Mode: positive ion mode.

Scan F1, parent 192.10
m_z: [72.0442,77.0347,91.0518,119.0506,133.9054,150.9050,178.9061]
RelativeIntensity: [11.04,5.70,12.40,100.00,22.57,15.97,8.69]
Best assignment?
Reads as inorganic or metal-containing ion. This scan alone may not settle the call. Confidence 0.78. Retention time: 677 s.

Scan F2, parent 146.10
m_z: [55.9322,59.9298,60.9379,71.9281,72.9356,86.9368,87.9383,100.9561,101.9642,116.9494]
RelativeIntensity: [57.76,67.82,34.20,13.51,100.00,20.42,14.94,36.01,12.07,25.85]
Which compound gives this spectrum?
Reads as inorganic or metal-containing ion. Confidence 0.80. Retention time: 677 s.

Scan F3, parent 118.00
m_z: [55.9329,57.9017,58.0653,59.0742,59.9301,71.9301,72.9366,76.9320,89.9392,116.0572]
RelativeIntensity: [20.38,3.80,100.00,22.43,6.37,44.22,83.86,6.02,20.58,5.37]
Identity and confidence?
Reads as inorganic or metal-containing ion. Confidence 0.80. Retention time: 678 s.

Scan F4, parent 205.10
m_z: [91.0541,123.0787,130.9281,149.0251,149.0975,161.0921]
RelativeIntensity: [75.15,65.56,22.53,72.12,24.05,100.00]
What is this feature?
Fragments with one fitting formula: 91.0541 C7H7+. Retention time: 678 s.

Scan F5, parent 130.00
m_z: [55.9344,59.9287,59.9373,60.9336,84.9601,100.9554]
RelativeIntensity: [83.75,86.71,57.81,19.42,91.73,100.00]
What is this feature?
Reads as inorganic or metal-containing ion. This scan alone may not settle the call. Confidence 0.78. Retention time: 678 s.

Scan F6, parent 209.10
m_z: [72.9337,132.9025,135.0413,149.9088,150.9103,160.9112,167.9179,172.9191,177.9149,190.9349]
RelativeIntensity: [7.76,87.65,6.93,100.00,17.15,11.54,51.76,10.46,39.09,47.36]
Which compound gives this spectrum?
Reads as inorganic or metal-containing ion. Confidence 0.80. Retention time: 678 s.

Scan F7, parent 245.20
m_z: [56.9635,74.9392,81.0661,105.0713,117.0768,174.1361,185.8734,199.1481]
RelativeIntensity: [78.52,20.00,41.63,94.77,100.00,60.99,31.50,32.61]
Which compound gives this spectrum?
Reads as inorganic or metal-containing ion. This scan alone may not settle the call. Confidence 0.78. Retention time: 678 s.

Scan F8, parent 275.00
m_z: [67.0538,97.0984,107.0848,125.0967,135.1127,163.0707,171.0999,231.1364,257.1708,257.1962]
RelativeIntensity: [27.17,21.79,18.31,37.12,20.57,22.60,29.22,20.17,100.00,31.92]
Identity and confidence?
Fragments with one fitting formula: 67.0538 C5H7+. Retention time: 678 s.

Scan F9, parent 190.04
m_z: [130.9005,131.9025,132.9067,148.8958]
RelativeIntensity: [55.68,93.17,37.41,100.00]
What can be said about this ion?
Reads as inorganic or metal-containing ion. This scan alone may not settle the call. Confidence 0.78. Retention time: 679 s.

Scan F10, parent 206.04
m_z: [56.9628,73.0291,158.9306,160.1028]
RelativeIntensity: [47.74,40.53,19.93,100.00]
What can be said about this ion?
Reads as inorganic or metal-containing ion. This scan alone may not settle the call. Confidence 0.78. Retention time: 679 s.

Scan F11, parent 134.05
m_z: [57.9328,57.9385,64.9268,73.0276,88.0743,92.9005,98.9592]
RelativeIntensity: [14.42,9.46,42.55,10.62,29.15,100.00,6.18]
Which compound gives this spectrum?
Reads as inorganic or metal-containing ion. This scan alone may not settle the call. Confidence 0.78. Retention time: 679 s.

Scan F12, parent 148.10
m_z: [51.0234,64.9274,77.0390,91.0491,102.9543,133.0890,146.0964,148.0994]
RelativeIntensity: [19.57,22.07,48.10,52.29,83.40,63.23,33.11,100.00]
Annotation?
Reads as inorganic or metal-containing ion. This scan alone may not settle the call. Confidence 0.78. Retention time: 679 s.

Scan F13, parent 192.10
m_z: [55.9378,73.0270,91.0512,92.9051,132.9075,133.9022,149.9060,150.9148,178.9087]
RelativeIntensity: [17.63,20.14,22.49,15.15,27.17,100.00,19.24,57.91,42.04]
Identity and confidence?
Reads as inorganic or metal-containing ion. This scan alone may not settle the call. Confidence 0.78. Retention time: 679 s.

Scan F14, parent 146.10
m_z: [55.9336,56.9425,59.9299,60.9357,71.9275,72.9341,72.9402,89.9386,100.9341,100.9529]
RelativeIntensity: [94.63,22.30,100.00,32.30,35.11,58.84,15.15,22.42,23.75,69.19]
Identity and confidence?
Reads as inorganic or metal-containing ion. Confidence 0.80. Retention time: 680 s.

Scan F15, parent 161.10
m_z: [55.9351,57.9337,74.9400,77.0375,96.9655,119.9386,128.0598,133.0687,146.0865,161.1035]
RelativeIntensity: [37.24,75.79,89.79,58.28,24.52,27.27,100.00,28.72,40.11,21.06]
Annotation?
Reads as inorganic or metal-containing ion. This scan alone may not settle the call. Confidence 0.78. Retention time: 680 s.

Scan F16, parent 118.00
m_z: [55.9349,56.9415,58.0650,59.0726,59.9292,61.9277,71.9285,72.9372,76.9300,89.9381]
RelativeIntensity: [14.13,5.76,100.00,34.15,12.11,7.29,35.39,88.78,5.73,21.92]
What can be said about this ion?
Reads as inorganic or metal-containing ion. Confidence 0.80. Retention time: 680 s.

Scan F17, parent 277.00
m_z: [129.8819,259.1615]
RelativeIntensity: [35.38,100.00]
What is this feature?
Reads as inorganic or metal-containing ion. This scan alone may not settle the call. Confidence 0.78. Retention time: 680 s.

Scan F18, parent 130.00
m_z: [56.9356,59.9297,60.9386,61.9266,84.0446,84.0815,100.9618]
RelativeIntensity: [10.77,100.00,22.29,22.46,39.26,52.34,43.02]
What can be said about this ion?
Reads as inorganic or metal-containing ion. This scan alone may not settle the call. Confidence 0.78. Retention time: 680 s.

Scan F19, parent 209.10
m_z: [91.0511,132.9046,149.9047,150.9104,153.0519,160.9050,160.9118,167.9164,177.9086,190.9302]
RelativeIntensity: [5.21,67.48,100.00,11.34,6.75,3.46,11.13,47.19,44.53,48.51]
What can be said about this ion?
Reads as inorganic or metal-containing ion. Confidence 0.80. Retention time: 681 s.

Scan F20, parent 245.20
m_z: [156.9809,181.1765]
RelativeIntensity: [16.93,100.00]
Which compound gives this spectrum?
Reads as inorganic or metal-containing ion. This scan alone may not settle the call. Confidence 0.78. Retention time: 681 s.

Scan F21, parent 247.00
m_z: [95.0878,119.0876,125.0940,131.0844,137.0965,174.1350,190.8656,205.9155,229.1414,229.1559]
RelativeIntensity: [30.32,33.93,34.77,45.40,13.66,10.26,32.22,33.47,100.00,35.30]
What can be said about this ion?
Unknown. Retention time: 681 s.

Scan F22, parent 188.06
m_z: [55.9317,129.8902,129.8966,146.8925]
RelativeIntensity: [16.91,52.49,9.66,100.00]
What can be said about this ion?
Reads as inorganic or metal-containing ion. Confidence 0.80. Retention time: 682 s.

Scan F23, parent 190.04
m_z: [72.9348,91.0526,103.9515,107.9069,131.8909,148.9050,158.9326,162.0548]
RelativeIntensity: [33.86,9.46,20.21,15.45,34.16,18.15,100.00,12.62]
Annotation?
Reads as inorganic or metal-containing ion. This scan alone may not settle the call. Confidence 0.78. Retention time: 682 s.

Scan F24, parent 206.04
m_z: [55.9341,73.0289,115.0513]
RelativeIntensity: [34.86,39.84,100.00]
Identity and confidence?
Reads as inorganic or metal-containing ion. This scan alone may not settle the call. Confidence 0.78. Retention time: 682 s.

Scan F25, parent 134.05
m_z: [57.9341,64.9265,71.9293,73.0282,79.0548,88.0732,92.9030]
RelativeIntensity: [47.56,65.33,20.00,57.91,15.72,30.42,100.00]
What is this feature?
Reads as inorganic or metal-containing ion. This scan alone may not settle the call. Confidence 0.78. Retention time: 682 s.

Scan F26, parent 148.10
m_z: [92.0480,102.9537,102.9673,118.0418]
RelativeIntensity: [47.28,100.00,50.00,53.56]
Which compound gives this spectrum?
Reads as inorganic or metal-containing ion. This scan alone may not settle the call. Confidence 0.78. Retention time: 682 s.

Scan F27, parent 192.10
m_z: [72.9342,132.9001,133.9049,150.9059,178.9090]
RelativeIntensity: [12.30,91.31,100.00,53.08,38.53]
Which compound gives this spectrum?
Reads as inorganic or metal-containing ion. Confidence 0.80. Retention time: 682 s.

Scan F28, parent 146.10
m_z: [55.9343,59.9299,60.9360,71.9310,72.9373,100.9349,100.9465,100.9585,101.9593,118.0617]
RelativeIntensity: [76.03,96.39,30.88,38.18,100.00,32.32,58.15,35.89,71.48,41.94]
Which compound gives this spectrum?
Reads as inorganic or metal-containing ion. Confidence 0.80. Retention time: 682 s.

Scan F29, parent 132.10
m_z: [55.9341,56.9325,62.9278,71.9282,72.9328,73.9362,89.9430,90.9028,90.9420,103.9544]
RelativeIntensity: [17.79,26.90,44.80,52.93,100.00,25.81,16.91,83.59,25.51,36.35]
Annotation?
Not annotated. Retention time: 682 s.

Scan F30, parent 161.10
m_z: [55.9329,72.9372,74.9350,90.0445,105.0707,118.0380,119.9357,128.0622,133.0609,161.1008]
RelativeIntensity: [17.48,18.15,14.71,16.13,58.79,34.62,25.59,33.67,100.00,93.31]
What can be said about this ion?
Reads as inorganic or metal-containing ion. This scan alone may not settle the call. Confidence 0.78. Retention time: 682 s.

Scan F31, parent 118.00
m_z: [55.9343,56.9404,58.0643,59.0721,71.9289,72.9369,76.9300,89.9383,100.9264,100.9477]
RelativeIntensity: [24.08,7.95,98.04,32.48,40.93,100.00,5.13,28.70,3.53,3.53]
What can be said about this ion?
Reads as inorganic or metal-containing ion. Confidence 0.80. Retention time: 683 s.

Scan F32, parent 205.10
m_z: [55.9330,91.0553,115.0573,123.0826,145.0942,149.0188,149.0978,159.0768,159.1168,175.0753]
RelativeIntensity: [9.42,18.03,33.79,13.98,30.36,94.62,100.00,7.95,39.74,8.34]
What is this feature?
No confident match or formula. Retention time: 683 s.

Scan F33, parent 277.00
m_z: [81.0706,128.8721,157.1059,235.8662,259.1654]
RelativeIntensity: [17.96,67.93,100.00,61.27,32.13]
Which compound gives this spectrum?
Reads as inorganic or metal-containing ion. This scan alone may not settle the call. Confidence 0.78. Retention time: 683 s.

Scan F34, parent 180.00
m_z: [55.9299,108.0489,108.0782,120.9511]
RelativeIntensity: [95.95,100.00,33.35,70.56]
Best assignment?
Reads as inorganic or metal-containing ion. This scan alone may not settle the call. Confidence 0.78. Retention time: 683 s.

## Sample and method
Source: Mus musculus
Mass spectrometer: ABI Sciex 5600 TripleTOF
Treatment: none (chow diet)
Material: serum
Genotype: Ahr heterozygous (Ahr+/-)
Run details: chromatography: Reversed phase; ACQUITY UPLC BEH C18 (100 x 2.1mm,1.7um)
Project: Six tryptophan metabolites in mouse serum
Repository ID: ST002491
